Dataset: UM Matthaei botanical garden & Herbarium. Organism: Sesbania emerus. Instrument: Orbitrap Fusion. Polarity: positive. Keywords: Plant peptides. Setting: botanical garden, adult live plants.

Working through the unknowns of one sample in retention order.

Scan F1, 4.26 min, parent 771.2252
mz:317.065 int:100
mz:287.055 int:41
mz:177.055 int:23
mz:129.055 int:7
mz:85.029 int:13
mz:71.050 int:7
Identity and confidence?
Low-mass fragments fit 129.055 C6H9O3+, 85.029 C4H5O2+, 71.050 C4H7O+.

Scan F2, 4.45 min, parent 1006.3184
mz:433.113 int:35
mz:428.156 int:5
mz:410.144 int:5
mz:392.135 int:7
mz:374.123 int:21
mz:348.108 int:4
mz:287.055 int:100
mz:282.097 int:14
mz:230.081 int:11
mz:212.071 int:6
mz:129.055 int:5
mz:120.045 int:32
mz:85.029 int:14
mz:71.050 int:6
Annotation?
Tentative composition C46H56NO24+.
Fragment ions: 71.050 C4H7O+ | 85.029 C4H5O2+ | 129.055 C6H9O3+ | 212.071 C13H10NO2+ | 230.081 C13H12NO3+ | 282.097 C13H16NO6+ | 287.055 C15H11O6+ | 348.108 C17H18NO7+ | 374.123 C19H20NO7+ | 392.135 C19H22NO8+ | 410.144 C19H24NO9+ | 428.156 C19H26NO10+ | 433.113 C21H21O10+

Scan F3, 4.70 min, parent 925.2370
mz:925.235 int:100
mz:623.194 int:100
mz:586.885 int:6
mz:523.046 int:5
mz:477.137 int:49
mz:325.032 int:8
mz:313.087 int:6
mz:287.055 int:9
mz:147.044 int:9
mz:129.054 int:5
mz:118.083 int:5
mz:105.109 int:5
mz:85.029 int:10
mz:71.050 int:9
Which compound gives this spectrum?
Tentatively CC1OC(OCC2OC(Oc3c(-c4ccc(O)c(O)c4)oc4cc(O)cc(O)c4c3=O)C(OC3OC(C)C(O)C(O)C3O)C(O)C2OC(=O)C=Cc2ccc(O)cc2)C(O)C(O)C1O or a related isomer (C42H46O22, [M+Na]+). Class: Flavonoids.
Fragment ions: 71.050 C4H7O+ | 85.029 C4H5O2+ | 129.054 C6H9O3+ | 147.044 C9H7O2+ | 287.055 C15H11O6+ | 313.087 C21H13O3+ | 325.032 C15H10NaO7+ | 477.137 C21H26NaO11+ | 925.235 C42H46NaO22+ precursor
Ranked candidates for C42H46O22 [M+Na]+: CC1OC(Oc2cc(O)c3c(=O)c(OC4OC(COC(=O)C=Cc5ccc(O)cc5)C(O)C(O)C4OC4OC(C)C(O)C(O)C4O)c(-c4ccc(O)c(O)c4)oc3c2)C(O)C(O)C1O 13% | CC1OC(OCC2OC(Oc3c(-c4ccc(O)cc4)oc4cc(O)cc(O)c4c3=O)C(OC(=O)C=Cc3ccc(O)cc3)C(O)C2O)C(O)C(OC2OC(CO)C(O)C(O)C2O)C1O 6% | CC1OC(OCC2OC(Oc3c(-c4ccc(O)c(O)c4)oc4cc(O)cc(O)c4c3=O)C(OC3OC(C)C(O)C(O)C3O)C(O)C2OC(=O)C=Cc2ccc(O)cc2)C(O)C(O)C1O 5% | CC1OC(OCC2OC(Oc3c(-c4ccc(O)c(O)c4)oc4cc(O)cc(O)c4c3=O)C(OC(=O)C=Cc3ccc(OC4OC(C)C(O)C(O)C4O)cc3)C(O)C2O)C(O)C(O)C1O (in silico) 3% | something else 73%

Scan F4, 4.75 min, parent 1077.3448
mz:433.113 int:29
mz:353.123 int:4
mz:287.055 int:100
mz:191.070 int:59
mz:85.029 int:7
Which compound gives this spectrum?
Tentative composition C50H61O26+.
Fragment ions: 85.029 C4H5O2+ | 191.070 C11H11O3+ | 287.055 C15H11O6+ | 353.123 C17H21O8+ | 433.113 C21H21O10+

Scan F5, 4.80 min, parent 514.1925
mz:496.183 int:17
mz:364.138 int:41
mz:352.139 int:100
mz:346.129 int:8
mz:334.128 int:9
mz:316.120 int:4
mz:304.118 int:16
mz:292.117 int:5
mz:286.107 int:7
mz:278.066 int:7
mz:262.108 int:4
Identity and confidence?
Tentative composition C23H32NO12+.
Fragment ions: 262.108 C14H16NO4+ | 278.066 C13H12NO6+ | 286.107 C16H16NO4+ | 304.118 C16H18NO5+ | 334.128 C17H20NO6+ | 346.129 C18H20NO6+ | 352.139 C17H22NO7+ | 364.138 C18H22NO7+ | 496.183 C23H30NO11+

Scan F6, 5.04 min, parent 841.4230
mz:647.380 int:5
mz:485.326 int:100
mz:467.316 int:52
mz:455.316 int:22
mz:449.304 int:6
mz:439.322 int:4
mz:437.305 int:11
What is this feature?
C42H65O17+; most likely C42H64O17 as [M+H]+. No structure assigned.
Fragment ions: 437.305 C29H41O3+ | 439.322 C29H43O3+ | 449.304 C30H41O3+ | 455.316 C29H43O4+ | 467.316 C30H43O4+ | 485.326 C30H45O5+ | 647.380 C36H55O10+

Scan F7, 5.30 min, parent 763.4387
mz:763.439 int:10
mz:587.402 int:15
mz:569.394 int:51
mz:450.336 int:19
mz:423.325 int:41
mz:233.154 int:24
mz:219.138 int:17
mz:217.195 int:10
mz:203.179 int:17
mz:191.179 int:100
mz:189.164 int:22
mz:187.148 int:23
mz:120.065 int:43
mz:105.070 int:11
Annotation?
Low-mass fragments fit 120.065 C4H10NO3+, 105.070 C8H9+.

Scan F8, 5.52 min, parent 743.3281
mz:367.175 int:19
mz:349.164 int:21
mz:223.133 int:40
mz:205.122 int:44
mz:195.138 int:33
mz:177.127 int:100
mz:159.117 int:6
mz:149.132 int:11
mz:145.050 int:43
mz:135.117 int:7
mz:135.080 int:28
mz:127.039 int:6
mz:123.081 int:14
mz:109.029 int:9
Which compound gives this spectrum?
Tentative formulas, best first: C39H51O14+ 0.62. Top candidate: [M+H]+ of C39H50O14. Under C39H51O14+: fragment formulas: 367.175 C19H27O7+, 349.164 C19H25O6+, 223.133 C13H19O3+, 205.122 C13H17O2+, 195.138 C12H19O2+, 177.127 C12H17O+, 159.117 C12H15+, 149.132 C11H17+, 145.050 C6H9O4+, 135.117 C10H15+, 135.080 C9H11O+, 127.039 C6H7O3+, 123.081 C8H11O+, 109.029 C6H5O2+.
